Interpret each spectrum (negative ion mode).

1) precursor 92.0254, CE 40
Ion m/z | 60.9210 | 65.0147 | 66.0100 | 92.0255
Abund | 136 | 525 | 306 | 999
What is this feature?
Ion C4H2N3-, likely [M-H]- of C4H3N3; structure open. Estimated probability 0.90. The spectrum may be mixed. Elutes at 275 s.
Assigned peaks: 92.0255: C4H2N3- (precursor); 65.0147: C3HN2- (loss of HCN)

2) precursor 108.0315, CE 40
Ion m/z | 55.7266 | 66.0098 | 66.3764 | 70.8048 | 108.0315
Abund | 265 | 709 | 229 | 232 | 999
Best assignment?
Ion formula C3H2N5-; adduct and structure open. May be an in-source fragment. Elutes at 276 s.

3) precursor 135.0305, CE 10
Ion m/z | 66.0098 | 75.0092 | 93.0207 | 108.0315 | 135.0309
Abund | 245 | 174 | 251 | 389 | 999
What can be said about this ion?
Ion formula C4H7O5-; adduct and structure open. The spectrum may be mixed. Elutes at 277 s.

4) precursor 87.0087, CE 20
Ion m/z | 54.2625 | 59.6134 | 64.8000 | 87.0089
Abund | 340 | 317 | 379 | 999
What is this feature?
Best ion formula, uncertain: C3H3O3-. Another ion of the same compound would help confirm this. Elutes at 277 s.

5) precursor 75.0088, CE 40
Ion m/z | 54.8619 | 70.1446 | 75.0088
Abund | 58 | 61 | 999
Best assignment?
Ion formula C2H3O3-; adduct and structure open. Another ion of the same compound would help confirm this. Elutes at 279 s.

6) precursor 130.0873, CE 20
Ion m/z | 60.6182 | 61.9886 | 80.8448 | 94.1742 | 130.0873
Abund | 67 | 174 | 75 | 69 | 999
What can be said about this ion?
Best ion formula, uncertain: C6H12NO2-. A better scan would help confirm this. Elutes at 279 s.

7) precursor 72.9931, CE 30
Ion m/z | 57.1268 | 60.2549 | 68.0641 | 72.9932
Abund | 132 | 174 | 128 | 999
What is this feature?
Ion formula C2HO3-; adduct and structure open. Another ion of the same compound would help confirm this. The spectrum may be mixed. Elutes at 280 s.

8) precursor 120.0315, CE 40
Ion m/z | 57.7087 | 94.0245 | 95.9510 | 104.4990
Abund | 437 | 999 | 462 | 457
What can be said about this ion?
Best ion formula, uncertain: C4H2N5-. A better scan would help confirm this. Some main peaks are unassigned, so the spectrum may be mixed. Elutes at 282 s.

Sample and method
MS platform: Thermo Orbitrap Exploris 120
Preparation in this study: 25 mg colon homogenized in 80% methanol, extracted at -20°C, dried, reconstituted; HILIC (Atlantis BEH Z-HILIC) LC-MS on Orbitrap Exploris 120, negative ESI, m/z 70-1050; pooled QC.
Method: QC scan range m/z 70-160
Run type: pooled QC
Sample metadata: chromatography: HILIC; Atlantis Premier BEH Z-HILIC Column (2.1 × 100 mm, 1.7 μm); material: Colon
Project: Untargeted metabolomics of the colon tissues from TIGARf/f mice and TIGARf/fVil1-Cre mice
